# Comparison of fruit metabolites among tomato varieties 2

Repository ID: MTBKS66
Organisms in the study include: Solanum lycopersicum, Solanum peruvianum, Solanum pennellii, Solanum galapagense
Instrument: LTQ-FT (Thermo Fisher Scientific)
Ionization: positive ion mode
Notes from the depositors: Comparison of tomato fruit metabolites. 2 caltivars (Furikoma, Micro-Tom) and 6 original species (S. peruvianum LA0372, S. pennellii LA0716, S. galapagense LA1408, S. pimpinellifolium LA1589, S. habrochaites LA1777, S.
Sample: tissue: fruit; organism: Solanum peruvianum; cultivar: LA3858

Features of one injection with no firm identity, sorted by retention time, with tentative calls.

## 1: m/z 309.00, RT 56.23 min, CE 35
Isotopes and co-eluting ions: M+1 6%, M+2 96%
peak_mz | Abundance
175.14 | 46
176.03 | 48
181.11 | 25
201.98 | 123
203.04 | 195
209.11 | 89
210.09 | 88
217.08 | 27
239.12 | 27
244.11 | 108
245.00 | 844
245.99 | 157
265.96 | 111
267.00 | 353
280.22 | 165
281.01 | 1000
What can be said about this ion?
Likely inorganic or metal-containing ion. A better scan would help confirm this. Estimated probability 0.78.

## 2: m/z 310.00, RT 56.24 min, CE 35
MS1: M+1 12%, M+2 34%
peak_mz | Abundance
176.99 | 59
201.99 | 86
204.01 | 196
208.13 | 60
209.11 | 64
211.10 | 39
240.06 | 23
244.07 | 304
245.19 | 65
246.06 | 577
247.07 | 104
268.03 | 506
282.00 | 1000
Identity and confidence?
Likely inorganic or metal-containing ion. A better scan would help confirm this. Estimated probability 0.78.

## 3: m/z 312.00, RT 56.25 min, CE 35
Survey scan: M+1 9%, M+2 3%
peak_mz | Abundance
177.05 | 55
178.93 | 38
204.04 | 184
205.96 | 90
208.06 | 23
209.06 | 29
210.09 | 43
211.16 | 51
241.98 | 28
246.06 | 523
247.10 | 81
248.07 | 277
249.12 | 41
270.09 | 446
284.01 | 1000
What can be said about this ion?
Likely inorganic or metal-containing ion. A better scan would help confirm this. Estimated probability 0.78.

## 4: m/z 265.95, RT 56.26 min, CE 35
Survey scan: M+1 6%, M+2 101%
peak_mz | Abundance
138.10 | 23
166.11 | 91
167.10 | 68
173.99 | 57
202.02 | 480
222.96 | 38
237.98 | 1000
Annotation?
Likely inorganic or metal-containing ion. A better scan would help confirm this. Estimated probability 0.78.

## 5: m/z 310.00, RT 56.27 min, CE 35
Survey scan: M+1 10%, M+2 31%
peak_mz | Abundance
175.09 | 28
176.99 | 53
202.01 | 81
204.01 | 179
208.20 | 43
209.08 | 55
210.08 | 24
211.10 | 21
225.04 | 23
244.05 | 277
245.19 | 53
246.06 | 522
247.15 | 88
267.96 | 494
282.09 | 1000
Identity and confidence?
Likely inorganic or metal-containing ion. A better scan would help confirm this. Estimated probability 0.78.

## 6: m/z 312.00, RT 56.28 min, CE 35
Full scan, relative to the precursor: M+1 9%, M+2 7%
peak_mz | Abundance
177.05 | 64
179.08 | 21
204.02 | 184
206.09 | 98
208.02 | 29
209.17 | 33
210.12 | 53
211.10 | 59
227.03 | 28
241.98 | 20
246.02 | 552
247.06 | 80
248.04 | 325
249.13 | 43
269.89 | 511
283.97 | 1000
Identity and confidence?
Likely inorganic or metal-containing ion. A better scan would help confirm this. Estimated probability 0.78.

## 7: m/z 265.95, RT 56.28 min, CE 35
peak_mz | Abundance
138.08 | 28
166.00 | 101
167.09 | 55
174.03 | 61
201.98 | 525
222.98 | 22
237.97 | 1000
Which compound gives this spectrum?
Likely inorganic or metal-containing ion. A better scan would help confirm this. Estimated probability 0.78.

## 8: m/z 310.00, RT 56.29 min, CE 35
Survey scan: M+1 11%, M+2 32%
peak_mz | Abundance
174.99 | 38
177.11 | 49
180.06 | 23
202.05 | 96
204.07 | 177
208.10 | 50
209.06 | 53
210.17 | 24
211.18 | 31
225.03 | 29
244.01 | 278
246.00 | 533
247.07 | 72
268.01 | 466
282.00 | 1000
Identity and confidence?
Likely inorganic or metal-containing ion. A better scan would help confirm this. Estimated probability 0.78.

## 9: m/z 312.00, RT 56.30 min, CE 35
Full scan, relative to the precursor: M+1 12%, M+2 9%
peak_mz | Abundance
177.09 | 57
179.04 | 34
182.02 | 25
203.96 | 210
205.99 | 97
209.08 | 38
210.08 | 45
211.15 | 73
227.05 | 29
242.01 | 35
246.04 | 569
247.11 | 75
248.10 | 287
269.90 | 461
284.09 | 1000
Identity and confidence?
Likely inorganic or metal-containing ion. A better scan would help confirm this. Estimated probability 0.78.

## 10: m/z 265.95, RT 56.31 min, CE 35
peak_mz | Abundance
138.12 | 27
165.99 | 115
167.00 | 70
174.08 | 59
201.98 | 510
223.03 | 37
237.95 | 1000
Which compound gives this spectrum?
Likely inorganic or metal-containing ion. A better scan would help confirm this. Estimated probability 0.77.

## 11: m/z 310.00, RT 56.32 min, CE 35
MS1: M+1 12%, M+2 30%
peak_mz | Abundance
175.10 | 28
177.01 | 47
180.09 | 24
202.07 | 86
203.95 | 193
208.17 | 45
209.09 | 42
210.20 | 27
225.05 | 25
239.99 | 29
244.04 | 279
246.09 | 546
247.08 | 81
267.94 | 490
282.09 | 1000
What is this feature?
Likely inorganic or metal-containing ion. A better scan would help confirm this. Estimated probability 0.78.

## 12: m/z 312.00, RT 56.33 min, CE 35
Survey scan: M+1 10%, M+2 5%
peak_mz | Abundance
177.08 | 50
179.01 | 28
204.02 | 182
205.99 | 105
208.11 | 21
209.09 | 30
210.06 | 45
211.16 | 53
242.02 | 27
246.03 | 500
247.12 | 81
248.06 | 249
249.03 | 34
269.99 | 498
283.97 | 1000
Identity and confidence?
Likely inorganic or metal-containing ion. A better scan would help confirm this. Estimated probability 0.78.

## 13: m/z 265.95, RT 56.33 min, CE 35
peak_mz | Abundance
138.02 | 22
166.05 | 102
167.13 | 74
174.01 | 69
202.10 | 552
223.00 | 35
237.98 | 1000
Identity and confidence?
Likely inorganic or metal-containing ion. A better scan would help confirm this. Estimated probability 0.78.

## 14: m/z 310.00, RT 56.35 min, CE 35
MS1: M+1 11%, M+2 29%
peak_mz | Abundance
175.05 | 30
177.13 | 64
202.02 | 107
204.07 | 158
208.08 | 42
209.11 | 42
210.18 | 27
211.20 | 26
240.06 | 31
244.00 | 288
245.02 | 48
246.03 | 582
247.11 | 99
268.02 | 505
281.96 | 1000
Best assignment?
Likely inorganic or metal-containing ion. A better scan would help confirm this. Estimated probability 0.78.

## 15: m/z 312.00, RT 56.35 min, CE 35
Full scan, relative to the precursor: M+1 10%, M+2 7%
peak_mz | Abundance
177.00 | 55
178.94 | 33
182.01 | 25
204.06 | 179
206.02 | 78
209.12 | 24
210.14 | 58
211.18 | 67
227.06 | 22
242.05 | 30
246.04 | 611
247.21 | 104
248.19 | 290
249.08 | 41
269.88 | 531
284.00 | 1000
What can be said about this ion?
Likely inorganic or metal-containing ion. A better scan would help confirm this. Estimated probability 0.78.
